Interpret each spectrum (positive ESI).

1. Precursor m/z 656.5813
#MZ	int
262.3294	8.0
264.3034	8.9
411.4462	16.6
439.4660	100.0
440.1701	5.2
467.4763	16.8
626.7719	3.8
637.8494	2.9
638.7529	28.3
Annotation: Best ion formula, uncertain: C39H78NO6+. This scan alone may not settle the call. Some main peaks are unassigned, so the spectrum may be mixed. Eluted at 3831 s.

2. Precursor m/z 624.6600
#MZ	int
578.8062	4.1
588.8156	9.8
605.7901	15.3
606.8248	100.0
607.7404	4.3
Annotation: Likely inorganic or metal-containing ion. Eluted at 3804 s.

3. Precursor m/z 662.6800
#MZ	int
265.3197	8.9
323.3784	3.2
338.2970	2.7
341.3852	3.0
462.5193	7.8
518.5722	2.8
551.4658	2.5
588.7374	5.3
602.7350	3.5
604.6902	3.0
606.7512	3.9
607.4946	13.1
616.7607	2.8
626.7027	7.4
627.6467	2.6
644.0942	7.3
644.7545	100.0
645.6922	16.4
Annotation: Best ion formula, uncertain: C44H88NO2+. This scan alone may not settle the call. Eluted at 3841 s.

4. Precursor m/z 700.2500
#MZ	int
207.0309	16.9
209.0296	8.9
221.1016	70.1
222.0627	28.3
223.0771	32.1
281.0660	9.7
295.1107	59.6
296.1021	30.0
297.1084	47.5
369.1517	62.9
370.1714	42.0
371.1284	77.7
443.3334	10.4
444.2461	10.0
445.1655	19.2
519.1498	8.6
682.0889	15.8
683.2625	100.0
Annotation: Likely siloxane background ion. This scan alone may not settle the call. Eluted at 3792 s.

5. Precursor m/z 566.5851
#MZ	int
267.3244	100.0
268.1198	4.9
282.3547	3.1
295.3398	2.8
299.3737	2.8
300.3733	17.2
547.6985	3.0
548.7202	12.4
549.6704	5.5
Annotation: Best ion formula, uncertain: C37H76NO2+. Some main peaks are unassigned, so the spectrum may be mixed. Eluted at 3801 s.

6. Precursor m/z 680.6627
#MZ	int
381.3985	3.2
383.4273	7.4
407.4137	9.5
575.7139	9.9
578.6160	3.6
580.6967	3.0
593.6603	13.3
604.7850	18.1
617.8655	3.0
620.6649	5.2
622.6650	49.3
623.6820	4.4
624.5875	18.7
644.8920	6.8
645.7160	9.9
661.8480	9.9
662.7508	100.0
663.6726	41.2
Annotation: Likely inorganic or metal-containing ion. Eluted at 3804 s.

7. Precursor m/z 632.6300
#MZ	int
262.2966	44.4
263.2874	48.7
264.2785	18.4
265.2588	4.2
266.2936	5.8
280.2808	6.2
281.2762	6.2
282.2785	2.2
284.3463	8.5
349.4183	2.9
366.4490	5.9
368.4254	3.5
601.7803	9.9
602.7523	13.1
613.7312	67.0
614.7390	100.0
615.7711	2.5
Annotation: Best ion formula, uncertain: C42H82NO2+. This scan alone may not settle the call. Eluted at 3849 s.

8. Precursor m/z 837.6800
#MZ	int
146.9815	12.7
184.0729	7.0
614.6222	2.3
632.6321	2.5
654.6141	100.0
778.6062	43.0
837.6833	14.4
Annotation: Likely the lipid SM 42:1;O2 (C47H95N2O6P, [M+Na]+). Eluted at 3796 s.

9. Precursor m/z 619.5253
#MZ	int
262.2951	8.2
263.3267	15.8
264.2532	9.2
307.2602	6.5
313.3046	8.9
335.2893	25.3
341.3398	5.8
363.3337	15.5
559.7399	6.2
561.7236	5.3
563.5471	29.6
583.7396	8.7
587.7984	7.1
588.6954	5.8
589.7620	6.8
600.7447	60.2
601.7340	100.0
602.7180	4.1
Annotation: Likely inorganic or metal-containing ion. Eluted at 3781 s.

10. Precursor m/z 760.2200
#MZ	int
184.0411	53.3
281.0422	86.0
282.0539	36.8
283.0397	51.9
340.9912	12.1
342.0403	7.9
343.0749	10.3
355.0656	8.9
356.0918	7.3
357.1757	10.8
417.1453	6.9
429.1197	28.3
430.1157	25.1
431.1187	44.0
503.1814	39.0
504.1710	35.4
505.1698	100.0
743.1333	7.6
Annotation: Likely siloxane background ion. This scan alone may not settle the call. Eluted at 3784 s.

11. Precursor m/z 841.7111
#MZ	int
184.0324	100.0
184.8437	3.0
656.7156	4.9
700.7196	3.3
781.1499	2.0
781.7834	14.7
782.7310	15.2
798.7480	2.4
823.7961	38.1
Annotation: Best ion formula, uncertain: C49H98N2O6P+. This scan alone may not settle the call. Eluted at 3845 s.

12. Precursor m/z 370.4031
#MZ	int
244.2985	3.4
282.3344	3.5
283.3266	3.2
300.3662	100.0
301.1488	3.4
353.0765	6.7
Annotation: Composition C24H52NO+; not identified further. This scan alone may not settle the call. Eluted at 3849 s.

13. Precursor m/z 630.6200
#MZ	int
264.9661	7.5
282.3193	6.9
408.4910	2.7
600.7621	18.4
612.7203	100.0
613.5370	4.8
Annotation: Composition C42H80NO2+; not identified further. This scan alone may not settle the call. Some main peaks are unassigned, so the spectrum may be mixed. Eluted at 3798 s.

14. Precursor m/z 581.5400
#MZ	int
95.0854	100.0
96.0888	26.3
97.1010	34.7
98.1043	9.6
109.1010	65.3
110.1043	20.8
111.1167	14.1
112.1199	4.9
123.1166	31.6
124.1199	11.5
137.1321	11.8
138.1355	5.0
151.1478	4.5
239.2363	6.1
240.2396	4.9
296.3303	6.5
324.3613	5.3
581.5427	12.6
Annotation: By mass alone: 109.1010 C8H13+, 97.1010 C7H13+, 95.0854 C7H11+. Eluted at 3785 s.

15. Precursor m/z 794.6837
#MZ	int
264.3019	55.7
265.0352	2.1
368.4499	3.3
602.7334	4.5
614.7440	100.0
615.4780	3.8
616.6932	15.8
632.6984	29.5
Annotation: Composition C48H92NO7+; not identified further. This scan alone may not settle the call. Some main peaks are unassigned, so the spectrum may be mixed. Eluted at 3784 s.

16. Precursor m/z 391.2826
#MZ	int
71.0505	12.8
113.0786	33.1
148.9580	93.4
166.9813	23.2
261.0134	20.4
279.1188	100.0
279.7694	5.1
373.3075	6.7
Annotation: Best ion formula, uncertain: C24H39O4+. This scan alone may not settle the call. Some main peaks are unassigned, so the spectrum may be mixed. Eluted at 3829 s.

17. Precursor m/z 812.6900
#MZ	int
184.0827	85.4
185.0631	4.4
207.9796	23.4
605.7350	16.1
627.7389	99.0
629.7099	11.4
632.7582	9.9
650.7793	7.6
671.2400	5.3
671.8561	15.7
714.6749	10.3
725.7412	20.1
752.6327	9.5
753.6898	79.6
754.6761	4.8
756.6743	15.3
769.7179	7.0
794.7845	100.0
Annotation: Best ion formula, uncertain: C48H94NO8+. This scan alone may not settle the call. Some main peaks are unassigned, so the spectrum may be mixed. Eluted at 3780 s.

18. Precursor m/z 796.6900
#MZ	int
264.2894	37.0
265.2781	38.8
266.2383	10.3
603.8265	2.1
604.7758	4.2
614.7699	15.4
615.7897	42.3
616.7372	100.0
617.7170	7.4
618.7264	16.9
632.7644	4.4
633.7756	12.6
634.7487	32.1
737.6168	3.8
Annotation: Best ion formula, uncertain: C48H92NO7+. The selected precursor is its M+2 isotope peak. Eluted at 3789 s.

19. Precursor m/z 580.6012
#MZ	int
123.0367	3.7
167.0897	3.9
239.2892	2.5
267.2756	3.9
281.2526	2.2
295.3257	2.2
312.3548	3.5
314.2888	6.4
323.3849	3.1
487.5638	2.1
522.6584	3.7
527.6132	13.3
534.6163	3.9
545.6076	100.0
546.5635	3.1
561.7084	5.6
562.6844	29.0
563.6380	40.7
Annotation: Best ion formula, uncertain: C38H78NO2+. This scan alone may not settle the call. Some main peaks are unassigned, so the spectrum may be mixed. Eluted at 3835 s.

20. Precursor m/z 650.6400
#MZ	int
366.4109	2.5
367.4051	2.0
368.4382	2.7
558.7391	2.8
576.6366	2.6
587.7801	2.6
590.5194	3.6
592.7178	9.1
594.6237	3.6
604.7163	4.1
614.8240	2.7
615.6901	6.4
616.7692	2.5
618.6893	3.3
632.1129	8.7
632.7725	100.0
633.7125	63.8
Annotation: Likely inorganic or metal-containing ion. Eluted at 3802 s.

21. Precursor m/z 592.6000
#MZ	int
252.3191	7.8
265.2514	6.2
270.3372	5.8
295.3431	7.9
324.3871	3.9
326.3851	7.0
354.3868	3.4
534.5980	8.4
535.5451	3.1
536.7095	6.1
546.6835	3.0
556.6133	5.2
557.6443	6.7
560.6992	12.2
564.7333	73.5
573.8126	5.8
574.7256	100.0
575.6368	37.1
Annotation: Likely inorganic or metal-containing ion. Eluted at 3819 s.

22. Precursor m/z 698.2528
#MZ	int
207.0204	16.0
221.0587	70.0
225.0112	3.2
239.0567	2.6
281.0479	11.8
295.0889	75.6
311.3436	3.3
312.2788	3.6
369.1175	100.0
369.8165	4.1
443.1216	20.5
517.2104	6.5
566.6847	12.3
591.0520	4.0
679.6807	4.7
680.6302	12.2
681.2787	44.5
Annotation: Likely siloxane background ion. This scan alone may not settle the call. Eluted at 3788 s.

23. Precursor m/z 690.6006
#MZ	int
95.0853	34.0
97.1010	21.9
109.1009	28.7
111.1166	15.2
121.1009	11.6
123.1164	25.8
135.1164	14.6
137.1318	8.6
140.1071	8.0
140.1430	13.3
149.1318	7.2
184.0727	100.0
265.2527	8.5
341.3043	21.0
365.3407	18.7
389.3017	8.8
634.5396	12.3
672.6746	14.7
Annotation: Losses from the precursor: C4H8 to 634.5396. By mass alone: 123.1164 C9H15+, 109.1009 C8H13+, 95.0853 C7H11+. Eluted at 3780 s.

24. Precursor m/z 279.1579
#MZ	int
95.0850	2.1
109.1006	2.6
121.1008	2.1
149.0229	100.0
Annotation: Tentatively Dibutyl phthalate, CCCCOC(=O)c1ccccc1C(=O)OCCCC or a related isomer (C16H22O4, [M+H]+). Class: Benzene and substituted derivatives. Eluted at 3824 s.
Candidates for C16H22O4 [M+H]+, with the chance of each: Dibutyl phthalate, CCCCOC(=O)c1ccccc1C(=O)OCCCC 0.52; Diisobutyl phthalate, CC(C)COC(=O)c1ccccc1C(=O)OCC(C)C 0.07; MEHP, CCCCC(CC)COC(=O)c1ccccc1C(=O)O 0.05; none of these 0.36

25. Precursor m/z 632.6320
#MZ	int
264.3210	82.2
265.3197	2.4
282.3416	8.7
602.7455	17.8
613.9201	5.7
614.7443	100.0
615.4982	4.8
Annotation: Composition C42H82NO2+; not identified further. This scan alone may not settle the call. Some main peaks are unassigned, so the spectrum may be mixed. Eluted at 3785 s.

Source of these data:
Organism: Homo sapiens
Mass spectrometer: LTQ Orbitrap Velos
Preparation in this study: MPLEx chloroform/methanol extraction of cells, lipid (organic) phase dried; LC-MS/MS lipidomics in positive mode on a C18 HSS T3 column, LTQ Orbitrap Velos.
Time: 48 h
Method: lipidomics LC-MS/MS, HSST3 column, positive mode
Material: primary lung fibroblasts
Treatment: mock infection (control)
Dataset: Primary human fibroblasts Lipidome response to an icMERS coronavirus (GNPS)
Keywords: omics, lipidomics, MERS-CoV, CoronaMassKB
